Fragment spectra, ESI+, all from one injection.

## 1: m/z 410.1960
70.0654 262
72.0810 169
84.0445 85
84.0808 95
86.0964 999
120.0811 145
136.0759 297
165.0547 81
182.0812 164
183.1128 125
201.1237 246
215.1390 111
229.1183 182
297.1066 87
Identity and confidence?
By mass alone: 120.0811 C8H10N+, 86.0964 C5H12N+, 84.0808 C5H10N+, 84.0445 C4H6NO+, 72.0810 C4H10N+, 70.0654 C4H8N+. Possible markers: 86.0964 (leucine or isoleucine immonium), 70.0654 (proline immonium). No formula scored well. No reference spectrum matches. tR 1.8 min.

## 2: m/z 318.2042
60.0448 73 C2H6NO+
70.0654 421 C4H8N+
72.0810 300 C4H10N+
84.0809 86 C5H10N+
86.0965 370 C5H12N+
87.0552 92 C3H7N2O+
114.0914 85 C6H12NO+
120.0809 99 C8H10N+
136.0760 89 C8H10NO+
159.1127 999 C7H15N2O2+
160.1162 91
173.1286 205 C8H17N2O2+
187.1079 258 C8H15N2O3+
188.0707 112
Annotation?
[M+H]+ of C14H27N3O5; a weak lead is Ser-Val-Leu, CC(C)CC(NC(=O)C(NC(=O)C(N)CO)C(C)C)C(=O)O or something close to it. Likely class: Carboxylic acids and derivatives. tR 1.8 min.
Ranked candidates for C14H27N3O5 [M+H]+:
- Ser-Val-Ile, CCC(C)C(NC(=O)C(NC(=O)C(N)CO)C(C)C)C(=O)O: 0.20
- Ser-Val-Leu, CC(C)CC(NC(=O)C(NC(=O)C(N)CO)C(C)C)C(=O)O: 0.15
- Ser-Leu-Val, CC(C)CC(NC(=O)C(N)CO)C(=O)NC(C(=O)O)C(C)C: 0.07
- something else: 0.58

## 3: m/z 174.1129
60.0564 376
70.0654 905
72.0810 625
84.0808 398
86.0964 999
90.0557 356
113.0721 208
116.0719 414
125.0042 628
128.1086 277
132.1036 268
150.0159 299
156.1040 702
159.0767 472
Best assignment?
Ion C8H16NO3+, likely [M+H]+ of C8H15NO3; structure open. tR 1.7 min.

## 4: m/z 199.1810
70.0654 235 C4H8N+
72.0810 574 C4H10N+
74.0966 999 C4H12N+
84.0809 264 C5H10N+
86.0964 620 C5H12N+
100.0766 322 C5H10NO+
110.0724 149
120.0822 131
125.0038 152
128.9509 373
135.9473 135
146.9614 313
176.9829 141
199.1809 365 precursor
Annotation?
Ion C11H23N2O+, likely [M+H]+ of C11H22N2O; structure open. tR 1.7 min.

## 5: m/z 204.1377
60.0448 234 C2H6NO+
70.0654 231 C4H8N+
84.0445 427 C4H6NO+
84.0809 510 C5H10N+
86.0964 770 C5H12N+
120.0809 999 C8H10N+
126.0550 716
129.1038 218
130.0877 230
138.0552 379
139.0759 231
146.0601 362 C9H8NO+
147.1150 207
188.0708 581
Best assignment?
Ion formula probably C13H18NO+. This spectrum alone may not be enough to confirm it. tR 1.7 min.

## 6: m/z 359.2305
70.0654 483 C4H8N+
72.0810 578 C4H10N+
84.0444 177 C4H6NO+
84.0808 174 C5H10N+
86.0964 999 C5H12N+
118.0864 158 C5H12NO2+
129.1024 151 C6H13N2O+
132.1020 473 C6H14NO2+
136.0758 167 C8H10NO+
182.1290 245 C9H16N3O+
183.1131 404 C9H15N2O2+
197.1291 162 C10H17N2O2+
201.1238 147 C9H17N2O3+
341.2184 206 C16H29N4O4+
Best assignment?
[M+H]+ of C16H30N4O5; a weak lead is Gln-Val-Leu, CC(C)CC(NC(=O)C(NC(=O)C(N)CCC(N)=O)C(C)C)C(=O)O or something close to it. tR 1.8 min.
Ranked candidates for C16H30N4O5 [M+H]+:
- Gln-Val-Leu, CC(C)CC(NC(=O)C(NC(=O)C(N)CCC(N)=O)C(C)C)C(=O)O: 0.17
- Gln-Val-Ile, CCC(C)C(NC(=O)C(NC(=O)C(N)CCC(N)=O)C(C)C)C(=O)O: 0.10
- Gln-Leu-Val, CC(C)CC(NC(=O)C(N)CCC(N)=O)C(=O)NC(C(=O)O)C(C)C: 0.05
- something else: 0.68

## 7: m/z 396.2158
70.0654 175 C4H8N+
72.0810 110 C4H10N+
74.0602 132 C3H8NO+
86.0964 611 C5H12N+
101.0709 139 C4H9N2O+
123.0441 116 C7H7O2+
136.0759 151 C8H10NO+
142.1228 126 C8H16NO+
149.0598 111 C9H9O2+
182.0813 135 C9H12NO3+
187.1442 999 C9H19N2O2+
188.1478 109
215.1390 349 C10H19N2O3+
352.1866 169 C17H26N3O5+
Identity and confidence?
Ion C19H30N3O6+, likely [M+H]+ of C19H29N3O6; structure open. Likely class: Polypeptides. tR 1.9 min.
Ranked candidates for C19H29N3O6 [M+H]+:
- Leu-Thr-Tyr, CC(C)CC(N)C(=O)NC(C(=O)NC(Cc1ccc(O)cc1)C(=O)O)C(C)O: 0.05
- Thr-Ile-Tyr, CCC(C)C(NC(=O)C(N)C(C)O)C(=O)NC(Cc1ccc(O)cc1)C(=O)O: 0.03
- Ile-Thr-Tyr, CCC(C)C(N)C(=O)NC(C(=O)NC(Cc1ccc(O)cc1)C(=O)O)C(C)O: 0.03
- something else: 0.89

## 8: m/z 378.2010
70.0654 999 C4H8N+
72.0810 589 C4H10N+
84.0810 127 C5H10N+
86.0964 399 C5H12N+
110.0714 135 C5H8N3+
116.0707 489 C5H10NO2+
120.0808 306 C8H10N+
129.1026 107 C6H13N2O+
136.0759 222 C8H10NO+
169.1336 256 C9H17N2O+
171.1516 135
197.1290 161 C10H17N2O2+
231.0970 207 C9H15N2O5+
235.1437 120 C13H19N2O2+
Which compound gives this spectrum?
[M+H]+ of C19H27N3O5; a weak lead is Tyr-Val-Pro, CC(C)C(NC(=O)C(N)Cc1ccc(O)cc1)C(=O)N1CCCC1C(=O)O or something close to it. Likely class: Carboxylic acids and derivatives. A better scan would help confirm this. tR 1.7 min.
Ranked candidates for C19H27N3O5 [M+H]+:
- Val-Tyr-Pro, CC(C)C(N)C(=O)NC(Cc1ccc(O)cc1)C(=O)N1CCCC1C(=O)O: 0.22
- Tyr-Val-Pro, CC(C)C(NC(=O)C(N)Cc1ccc(O)cc1)C(=O)N1CCCC1C(=O)O: 0.16
- something else: 0.62

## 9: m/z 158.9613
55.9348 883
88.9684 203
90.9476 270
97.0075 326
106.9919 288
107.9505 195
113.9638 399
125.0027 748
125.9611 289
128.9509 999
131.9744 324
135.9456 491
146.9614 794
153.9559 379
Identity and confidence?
Reads as inorganic or metal-containing ion. tR 1.6 min.

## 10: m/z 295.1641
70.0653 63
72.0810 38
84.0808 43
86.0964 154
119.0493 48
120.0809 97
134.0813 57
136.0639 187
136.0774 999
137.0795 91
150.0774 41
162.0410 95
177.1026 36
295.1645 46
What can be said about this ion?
Ion formula C15H23N2O4+; adduct and structure open. Some main peaks are unassigned, so the spectrum may be mixed. tR 1.8 min.

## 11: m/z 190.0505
70.0659 40
84.0809 65
86.0973 34
87.0449 70
105.9630 102
116.9663 77
120.0810 55
121.9674 37
139.9823 129
148.0415 32
162.0549 999 C9H8NO2+
163.0585 122
167.9648 39
167.9792 165
Identity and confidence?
[M+H]+ of C10H7NO3, probably Kynurenic acid, O=C(O)c1cc(=O)c2ccccc2[nH]1. Likely class: Quinolines and derivatives. tR 1.7 min.
Ranked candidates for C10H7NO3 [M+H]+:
- Kynurenic acid, O=C(O)c1cc(=O)c2ccccc2[nH]1: 0.75
- something else: 0.25

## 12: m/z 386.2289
70.0654 609 C4H8N+
72.0810 201 C4H10N+
84.0816 63 C5H10N+
86.0964 334 C5H12N+
95.0611 66 C5H7N2+
110.0713 474 C5H8N3+
116.0706 82 C5H10NO2+
129.1024 75 C6H13N2O+
143.1199 78
156.0767 197 C6H10N3O2+
217.1185 284 C9H17N2O4+
229.1548 194 C11H21N2O3+
340.2223 221 C17H30N3O4+
386.2284 999 precursor
Identity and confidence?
Ion C18H32N3O6+, likely [M+H]+ of C18H31N3O6; structure open. tR 1.6 min.

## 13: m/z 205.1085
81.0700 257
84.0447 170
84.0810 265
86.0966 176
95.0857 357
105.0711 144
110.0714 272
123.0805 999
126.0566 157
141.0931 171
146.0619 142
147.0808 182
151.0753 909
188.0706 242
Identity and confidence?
Neutral losses: CH2O2 + H2O to 141.0931. By mass alone: 95.0857 C7H11+, 86.0966 C5H12N+, 84.0810 C5H10N+, 84.0447 C4H6NO+, 81.0700 C6H9+. Possible markers: 86.0966 (leucine or isoleucine immonium), 84.0810 (lysine or pipecolate immonium), 84.0447 (glutamate or glutamine fragment). No formula scored well. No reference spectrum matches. tR 1.8 min.

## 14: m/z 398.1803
70.0653 997
72.0810 840
84.0816 254
86.0964 576
110.0725 222
116.0720 289
120.0823 251
123.0444 304 C7H7O2+
136.0758 384
149.0597 999 C9H9O2+
175.0779 366
179.0725 225 C13H9N+•
187.1107 252 C13H15O+
235.0999 616 C16H13NO+•
Identity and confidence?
Ion formula probably C19H28NO8+. This spectrum alone may not be enough to confirm it. tR 1.6 min.

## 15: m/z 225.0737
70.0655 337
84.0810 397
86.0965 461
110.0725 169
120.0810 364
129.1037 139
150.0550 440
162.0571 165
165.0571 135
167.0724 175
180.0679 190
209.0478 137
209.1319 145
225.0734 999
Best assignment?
By mass alone: 120.0810 C8H10N+, 70.0655 C4H8N+. Possible markers: 120.0810 (phenylalanine immonium), 70.0655 (proline immonium). No formula scored well. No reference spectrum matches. tR 1.6 min.

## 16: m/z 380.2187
70.0654 284 C4H8N+
72.0810 999 C4H10N+
84.0445 89 C4H6NO+
84.0817 107 C5H10N+
86.0965 448 C5H12N+
110.0713 128 C5H8N3+
116.0721 103
120.0810 79 C8H10N+
136.0759 194 C8H10NO+
171.1492 640 C9H19N2O+
173.1286 95 C8H17N2O2+
182.0816 98 C9H12NO3+
199.1445 276 C10H19N2O2+
201.1242 76 C9H17N2O3+
Which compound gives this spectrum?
[M+H]+ of C19H29N3O5; a weak lead is Val-Val-Tyr, CC(C)C(N)C(=O)NC(C(=O)NC(Cc1ccc(O)cc1)C(=O)O)C(C)C or something close to it. Likely class: Polypeptides. tR 1.8 min.
Ranked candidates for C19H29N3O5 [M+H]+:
- Val-Val-Tyr, CC(C)C(N)C(=O)NC(C(=O)NC(Cc1ccc(O)cc1)C(=O)O)C(C)C: 0.57
- something else: 0.43

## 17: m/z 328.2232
70.0654 635 C4H8N+
72.0810 279 C4H10N+
84.0808 72 C5H10N+
86.0965 446 C5H12N+
116.0707 358 C5H10NO2+
120.0809 999 C8H10N+
136.0760 74 C8H10NO+
182.0815 83 C9H12NO3+
183.1493 79 C10H19N2O+
185.1650 156 C10H21N2O+
215.1390 444 C10H19N2O3+
216.1424 63
229.1545 182 C11H21N2O3+
328.2220 73 precursor
Annotation?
Ion C16H30N3O4+, likely [M+H]+ of C16H29N3O4; structure open. Likely class: Carboxylic acids and derivatives. tR 1.9 min.
Ranked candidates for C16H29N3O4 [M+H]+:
- Ile-Val-Pro, CCC(C)C(N)C(=O)NC(C(=O)N1CCCC1C(=O)O)C(C)C: 0.09
- Ile-Pro-Val, CCC(C)C(N)C(=O)N1CCCC1C(=O)NC(C(=O)O)C(C)C: 0.07
- Val-Ile-Pro, CCC(C)C(NC(=O)C(N)C(C)C)C(=O)N1CCCC1C(=O)O: 0.03
- something else: 0.81

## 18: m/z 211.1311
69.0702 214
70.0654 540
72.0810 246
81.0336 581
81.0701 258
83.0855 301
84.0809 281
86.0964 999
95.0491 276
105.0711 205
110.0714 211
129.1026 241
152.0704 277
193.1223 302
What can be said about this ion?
By mass alone: 86.0964 C5H12N+, 83.0855 C6H11+, 72.0810 C4H10N+, 69.0702 C5H9+. Possible markers: 86.0964 (leucine or isoleucine immonium). No formula scored well. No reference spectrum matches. tR 2.0 min.

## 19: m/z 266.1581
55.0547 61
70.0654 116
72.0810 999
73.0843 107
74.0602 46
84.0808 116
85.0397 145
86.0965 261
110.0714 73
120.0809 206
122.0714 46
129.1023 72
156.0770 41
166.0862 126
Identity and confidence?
Ion C14H21N2O3+, likely [M+H]+ of C14H20N2O3; structure open. What was isolated is the M+1 isotope of that ion. tR 1.8 min.

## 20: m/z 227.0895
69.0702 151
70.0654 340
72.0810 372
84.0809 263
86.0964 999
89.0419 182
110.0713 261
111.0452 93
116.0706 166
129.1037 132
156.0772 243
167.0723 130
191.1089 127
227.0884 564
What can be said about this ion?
By mass alone: 116.0706 C5H10NO2+, 84.0809 C5H10N+, 72.0810 C4H10N+, 70.0654 C4H8N+, 69.0702 C5H9+. Possible markers: 84.0809 (lysine or pipecolate immonium), 70.0654 (proline immonium). No formula scored well. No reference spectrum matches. tR 1.9 min.

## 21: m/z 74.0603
56.0499 655 C3H6N+
56.9655 67
57.0339 290 C3H5O+
58.0295 60 C2H4NO+
58.9985 14
59.5216 118
68.5271 45
71.0294 88
71.5301 22
74.0602 999 precursor
Identity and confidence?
Ion C3H8NO+, likely [M+H]+ of C3H7NO; structure open. tR 1.7 min.
Ranked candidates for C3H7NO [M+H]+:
- Aminoacetone, CC(=O)CN: 0.27
- Propanamide, CCC(N)=O: 0.04
- 3-Aminopropanal, NCCC=O: 0.03
- something else: 0.66

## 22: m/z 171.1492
55.0546 88 C4H7+
72.0446 568 C3H6NO+
72.0809 82 C4H10N+
83.0857 166 C6H11+
84.0807 90 C5H10N+
86.0965 146 C5H12N+
89.0710 805 C3H9N2O+
122.0193 142
125.9626 91
126.0916 95 C7H12NO+
130.9666 174
148.9771 466
150.0144 293
171.1492 999 precursor
What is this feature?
Tentatively 3-Cyclohexyl-1,1-dimethylurea, CN(C)C(=O)NC1CCCCC1 (C9H18N2O, [M+H]+). tR 1.6 min.
Ranked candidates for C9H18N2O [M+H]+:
- 3-Cyclohexyl-1,1-dimethylurea, CN(C)C(=O)NC1CCCCC1: 0.60
- something else: 0.40

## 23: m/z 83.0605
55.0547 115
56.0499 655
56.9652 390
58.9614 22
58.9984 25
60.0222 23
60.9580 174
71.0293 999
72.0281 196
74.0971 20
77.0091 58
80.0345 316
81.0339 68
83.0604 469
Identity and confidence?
Ion formula probably C4H7N2+. This spectrum alone may not be enough to confirm it. Some main peaks are unassigned, so the spectrum may be mixed. tR 1.8 min.

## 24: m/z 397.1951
70.0654 999 C4H8N+
72.0810 970 C4H10N+
84.0808 338 C5H10N+
86.0965 989 C5H12N+
110.0714 381
120.0809 235 C8H10N+
123.0440 306 C7H7O2+
129.1025 279 C6H13N2O+
136.0759 350 C8H10NO+
149.0599 339 C9H9O2+
150.0916 391 C9H12NO+
187.1469 563 C14H19+
229.1549 230 C11H21N2O3+
343.1651 621 C19H23N2O4+
What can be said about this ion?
Ion C19H29N2O7+, likely [M+H]+ of C19H28N2O7; structure open. tR 1.8 min.

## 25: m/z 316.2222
70.0654 169 C4H8N+
72.0810 999 C4H10N+
73.0843 43
84.0808 45 C5H10N+
86.0964 392 C5H12N+
116.0706 177 C5H10NO2+
171.1492 646 C9H19N2O+
172.1527 86
173.1285 155 C8H17N2O2+
199.1443 303 C10H19N2O2+
199.1806 81 C11H23N2O+
200.1479 42
201.1236 38
217.1546 72 C10H21N2O3+
What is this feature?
Likely CC(C)C(N)C(=O)NC(C(=O)NC(C(=O)O)C(C)C)C(C)C or a close isomer (C15H29N3O4, [M+H]+). Likely class: Polypeptides. tR 1.6 min.
Ranked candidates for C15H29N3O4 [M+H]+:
- CC(C)C(N)C(=O)NC(C(=O)NC(C(=O)O)C(C)C)C(C)C: 0.70
- something else: 0.30

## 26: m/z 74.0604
56.0499 618 C3H6N+
56.9656 56
57.0339 298 C3H5O+
58.0295 35 C2H4NO+
59.5215 119
68.5271 49
69.0276 14
71.0294 72
74.0602 999 precursor
Annotation?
Ion C3H8NO+, likely [M+H]+ of C3H7NO; structure open. tR 1.9 min.
Ranked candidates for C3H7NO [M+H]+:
- Aminoacetone, CC(=O)CN: 0.27
- Propanamide, CCC(N)=O: 0.04
- 3-Aminopropanal, NCCC=O: 0.03
- something else: 0.66

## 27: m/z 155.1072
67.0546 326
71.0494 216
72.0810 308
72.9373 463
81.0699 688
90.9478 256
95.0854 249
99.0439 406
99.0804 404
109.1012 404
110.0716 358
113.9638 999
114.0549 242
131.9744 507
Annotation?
Neutral losses: CH2O2 to 109.1012, C4H8 to 99.0439, C2H4O2 to 95.0854. By mass alone: 109.1012 C8H13+, 95.0854 C7H11+, 81.0699 C6H9+, 67.0546 C5H7+. No formula scored well. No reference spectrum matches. tR 1.9 min.

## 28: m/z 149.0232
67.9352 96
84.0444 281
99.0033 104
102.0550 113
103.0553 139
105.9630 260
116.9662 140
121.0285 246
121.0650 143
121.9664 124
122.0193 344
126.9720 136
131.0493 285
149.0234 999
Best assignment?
Ion formula probably C8H5O3+. A better scan would help confirm this. Some main peaks are unassigned, so the spectrum may be mixed. tR 1.7 min.

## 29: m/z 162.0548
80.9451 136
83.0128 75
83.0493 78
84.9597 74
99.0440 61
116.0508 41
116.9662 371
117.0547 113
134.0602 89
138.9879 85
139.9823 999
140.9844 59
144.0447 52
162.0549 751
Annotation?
Ion formula C9H8NO2+; adduct and structure open. A better scan would help confirm this. Some main peaks are unassigned, so the spectrum may be mixed. tR 1.6 min.

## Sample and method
Species: Mus musculus
Instrument: Q-Exactive
Preparation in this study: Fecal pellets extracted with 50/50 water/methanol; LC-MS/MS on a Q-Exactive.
Medium: high-fat diet
Cage: 10
Dose: 4 weeks
Treatment: intermittent hypoxia (IHH)
Material: feces
Genotype: LDLR knockout
Time: collection 9
Setting: In chamber
Latitude and longitude as deposited: 32.84 N, 117.26 W
Extract: 50/50 water/methanol
Project: Mouse Fecal Metabolites
Tags: Mouse, Fecal, Feces
Repository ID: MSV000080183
